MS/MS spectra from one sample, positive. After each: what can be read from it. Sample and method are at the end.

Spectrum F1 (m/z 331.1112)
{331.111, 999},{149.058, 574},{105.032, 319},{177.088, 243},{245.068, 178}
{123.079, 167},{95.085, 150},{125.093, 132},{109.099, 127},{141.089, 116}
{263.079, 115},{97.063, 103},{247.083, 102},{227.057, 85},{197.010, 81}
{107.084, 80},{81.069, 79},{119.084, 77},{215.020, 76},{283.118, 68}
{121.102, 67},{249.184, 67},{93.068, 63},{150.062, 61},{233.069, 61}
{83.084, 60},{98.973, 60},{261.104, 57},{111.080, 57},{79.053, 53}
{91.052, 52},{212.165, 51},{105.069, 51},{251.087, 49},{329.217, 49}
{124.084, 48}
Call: By mass alone: 83.084 C6H11+. Formula candidates: C11H20N2NaO8+ (96% of fragment height). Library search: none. Observed at 287 s.

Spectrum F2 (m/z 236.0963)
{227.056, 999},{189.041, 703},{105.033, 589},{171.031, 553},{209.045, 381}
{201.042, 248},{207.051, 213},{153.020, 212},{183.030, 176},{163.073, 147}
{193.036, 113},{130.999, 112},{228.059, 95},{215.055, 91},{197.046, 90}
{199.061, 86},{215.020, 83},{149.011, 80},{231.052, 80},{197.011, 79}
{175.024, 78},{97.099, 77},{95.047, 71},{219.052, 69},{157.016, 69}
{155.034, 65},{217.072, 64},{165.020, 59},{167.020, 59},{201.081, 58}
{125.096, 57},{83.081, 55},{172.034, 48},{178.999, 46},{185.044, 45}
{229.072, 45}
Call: Probably not a sample metabolite as such: calcium adduct ion, CaC11H18NO2+. Observed at 289 s.

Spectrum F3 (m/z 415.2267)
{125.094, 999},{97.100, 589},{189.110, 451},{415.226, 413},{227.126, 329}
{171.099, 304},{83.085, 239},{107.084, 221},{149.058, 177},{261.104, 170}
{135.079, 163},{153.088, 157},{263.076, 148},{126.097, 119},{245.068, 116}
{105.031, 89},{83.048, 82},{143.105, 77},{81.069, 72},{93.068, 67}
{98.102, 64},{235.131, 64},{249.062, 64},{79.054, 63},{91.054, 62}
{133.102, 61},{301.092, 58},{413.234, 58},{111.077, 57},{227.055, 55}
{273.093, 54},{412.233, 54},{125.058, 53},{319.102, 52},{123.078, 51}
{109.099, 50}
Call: By mass alone: 97.100 C7H13+, 83.085 C6H11+. Formula: undetermined. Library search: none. Observed at 287 s.

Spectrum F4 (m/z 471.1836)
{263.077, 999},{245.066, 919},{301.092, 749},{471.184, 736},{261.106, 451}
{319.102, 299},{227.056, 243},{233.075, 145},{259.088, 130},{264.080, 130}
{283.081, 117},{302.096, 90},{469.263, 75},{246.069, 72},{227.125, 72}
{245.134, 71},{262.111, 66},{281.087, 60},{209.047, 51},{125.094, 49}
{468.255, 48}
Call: Formula: undetermined. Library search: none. Observed at 288 s.

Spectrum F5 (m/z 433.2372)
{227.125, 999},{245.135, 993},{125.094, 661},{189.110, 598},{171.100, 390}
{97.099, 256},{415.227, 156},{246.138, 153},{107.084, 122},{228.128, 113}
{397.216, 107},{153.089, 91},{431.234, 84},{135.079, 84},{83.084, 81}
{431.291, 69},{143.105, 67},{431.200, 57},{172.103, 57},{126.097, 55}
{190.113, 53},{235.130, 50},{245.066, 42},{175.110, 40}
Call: Neutral losses: H2O to 415.227, 2 H2O to 397.216. By mass alone: 83.084 C6H11+. Formula: undetermined. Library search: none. Observed at 288 s.

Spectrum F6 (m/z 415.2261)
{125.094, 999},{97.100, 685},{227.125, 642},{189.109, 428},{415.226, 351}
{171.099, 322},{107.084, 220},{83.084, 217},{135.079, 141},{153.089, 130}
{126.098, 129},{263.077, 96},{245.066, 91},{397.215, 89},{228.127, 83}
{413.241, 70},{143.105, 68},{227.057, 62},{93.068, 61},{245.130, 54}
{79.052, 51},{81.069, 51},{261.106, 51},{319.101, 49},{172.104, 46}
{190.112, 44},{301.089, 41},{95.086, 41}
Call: By mass alone: 97.100 C7H13+, 83.084 C6H11+. Formula: undetermined. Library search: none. Observed at 292 s.

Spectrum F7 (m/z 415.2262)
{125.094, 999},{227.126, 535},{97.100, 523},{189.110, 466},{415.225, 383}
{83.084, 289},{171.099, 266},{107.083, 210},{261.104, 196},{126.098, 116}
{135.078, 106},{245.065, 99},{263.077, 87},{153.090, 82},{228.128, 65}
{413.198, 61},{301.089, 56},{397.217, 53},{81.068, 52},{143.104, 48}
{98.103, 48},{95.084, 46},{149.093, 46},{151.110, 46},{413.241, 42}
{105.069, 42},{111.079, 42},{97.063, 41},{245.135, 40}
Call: By mass alone: 97.100 C7H13+, 83.084 C6H11+. Formula: undetermined. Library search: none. Observed at 290 s.

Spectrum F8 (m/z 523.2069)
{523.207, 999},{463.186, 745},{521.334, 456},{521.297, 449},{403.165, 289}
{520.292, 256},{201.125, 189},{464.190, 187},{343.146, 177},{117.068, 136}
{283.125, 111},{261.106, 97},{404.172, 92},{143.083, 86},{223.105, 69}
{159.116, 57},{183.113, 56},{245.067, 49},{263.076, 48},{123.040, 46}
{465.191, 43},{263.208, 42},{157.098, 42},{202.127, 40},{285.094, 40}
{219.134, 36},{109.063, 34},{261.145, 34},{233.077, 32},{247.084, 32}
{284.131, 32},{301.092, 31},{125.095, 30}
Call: Neutral losses: C2H4O2 to 463.186, C6H12O6 to 343.146. Formula: undetermined. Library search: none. Observed at 299 s.

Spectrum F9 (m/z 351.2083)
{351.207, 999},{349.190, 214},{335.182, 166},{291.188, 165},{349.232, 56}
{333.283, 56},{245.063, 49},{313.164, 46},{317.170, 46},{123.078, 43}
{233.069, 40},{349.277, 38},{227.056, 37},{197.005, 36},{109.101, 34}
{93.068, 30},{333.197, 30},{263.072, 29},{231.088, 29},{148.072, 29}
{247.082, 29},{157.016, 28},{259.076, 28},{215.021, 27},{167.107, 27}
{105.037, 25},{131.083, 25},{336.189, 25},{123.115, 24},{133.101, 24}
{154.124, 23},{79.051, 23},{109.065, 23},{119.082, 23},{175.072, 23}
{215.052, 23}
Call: Neutral losses: H2O to 333.197, C2H4O2 to 291.188. Formula: undetermined. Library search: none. Observed at 328 s.

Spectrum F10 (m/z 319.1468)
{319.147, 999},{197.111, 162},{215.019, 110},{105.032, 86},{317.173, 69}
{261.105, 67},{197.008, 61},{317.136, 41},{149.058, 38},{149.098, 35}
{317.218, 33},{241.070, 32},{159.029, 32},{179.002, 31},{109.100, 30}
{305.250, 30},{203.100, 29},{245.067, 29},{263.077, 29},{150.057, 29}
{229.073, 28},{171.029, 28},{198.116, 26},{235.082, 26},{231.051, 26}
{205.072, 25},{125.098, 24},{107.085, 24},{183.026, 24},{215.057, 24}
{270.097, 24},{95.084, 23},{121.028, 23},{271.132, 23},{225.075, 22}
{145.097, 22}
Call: By mass alone: 125.098 C8H13O+. Formula: undetermined. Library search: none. Observed at 306 s.

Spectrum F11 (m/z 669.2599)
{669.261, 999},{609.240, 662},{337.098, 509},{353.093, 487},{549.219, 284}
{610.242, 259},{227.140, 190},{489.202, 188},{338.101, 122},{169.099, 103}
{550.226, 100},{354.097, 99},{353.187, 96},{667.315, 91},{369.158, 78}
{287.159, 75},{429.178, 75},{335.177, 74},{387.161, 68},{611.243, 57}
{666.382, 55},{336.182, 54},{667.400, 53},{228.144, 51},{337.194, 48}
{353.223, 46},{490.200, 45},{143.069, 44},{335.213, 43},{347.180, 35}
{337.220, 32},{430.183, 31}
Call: Neutral losses: C2H4O2 to 609.240, C6H12O6 to 489.202. Formula: undetermined. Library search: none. Observed at 315 s.

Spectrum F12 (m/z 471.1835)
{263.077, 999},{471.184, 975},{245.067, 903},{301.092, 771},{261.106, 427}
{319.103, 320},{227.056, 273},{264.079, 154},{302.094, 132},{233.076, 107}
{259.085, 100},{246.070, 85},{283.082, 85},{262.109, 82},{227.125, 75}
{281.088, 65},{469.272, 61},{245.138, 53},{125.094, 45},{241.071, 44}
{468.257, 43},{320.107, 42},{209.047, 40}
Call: Formula: undetermined. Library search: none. Observed at 289 s.

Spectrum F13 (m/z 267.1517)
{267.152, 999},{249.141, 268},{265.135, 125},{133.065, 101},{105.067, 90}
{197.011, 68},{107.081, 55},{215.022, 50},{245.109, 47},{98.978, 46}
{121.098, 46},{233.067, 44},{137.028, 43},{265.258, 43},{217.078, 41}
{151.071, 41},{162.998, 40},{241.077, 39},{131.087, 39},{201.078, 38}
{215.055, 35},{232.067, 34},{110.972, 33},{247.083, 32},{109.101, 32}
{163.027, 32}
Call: Neutral losses: H2O to 249.141. Formula candidates: C17H19N2O+ (33% of fragment height). Top candidate: [M+H]+ of C17H18N2O. Under C17H19N2O+: fragments: 249.141 C17H17N2+, 133.065 C9H9O+, 131.087 C10H11+, 109.101 C8H13+. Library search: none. Observed at 328 s.

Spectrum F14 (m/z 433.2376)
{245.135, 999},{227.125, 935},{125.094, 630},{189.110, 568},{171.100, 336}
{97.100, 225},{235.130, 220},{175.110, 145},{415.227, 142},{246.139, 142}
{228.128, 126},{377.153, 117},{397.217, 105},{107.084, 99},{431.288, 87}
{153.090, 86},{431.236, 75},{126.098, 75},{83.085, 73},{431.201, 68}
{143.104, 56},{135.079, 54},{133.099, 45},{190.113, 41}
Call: Neutral losses: H2O to 415.227, 2 H2O to 397.217. By mass alone: 97.100 C7H13+, 83.085 C6H11+. Formula: undetermined. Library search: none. Observed at 286 s.

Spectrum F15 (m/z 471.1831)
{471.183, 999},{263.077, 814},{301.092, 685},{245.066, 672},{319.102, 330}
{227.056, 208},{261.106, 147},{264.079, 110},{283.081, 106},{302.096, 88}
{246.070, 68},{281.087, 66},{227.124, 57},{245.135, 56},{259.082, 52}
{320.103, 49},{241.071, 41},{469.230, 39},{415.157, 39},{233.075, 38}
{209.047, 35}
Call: Formula: undetermined. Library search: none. Observed at 291 s.

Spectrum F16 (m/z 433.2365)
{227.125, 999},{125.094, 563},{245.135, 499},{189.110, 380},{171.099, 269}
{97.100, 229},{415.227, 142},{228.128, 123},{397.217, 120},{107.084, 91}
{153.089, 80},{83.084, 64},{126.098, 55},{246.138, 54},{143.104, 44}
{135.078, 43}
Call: Neutral losses: H2O to 415.227, 2 H2O to 397.217. By mass alone: 97.100 C7H13+, 83.084 C6H11+. Formula: undetermined. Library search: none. Observed at 292 s.

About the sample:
Organism: Homo sapiens
Instrument: impact
Extract: methanol-water (1:1)
Method: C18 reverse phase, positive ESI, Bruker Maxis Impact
Clinical group: healthy
Material: feces
Title: SEED Grants - - Fecal
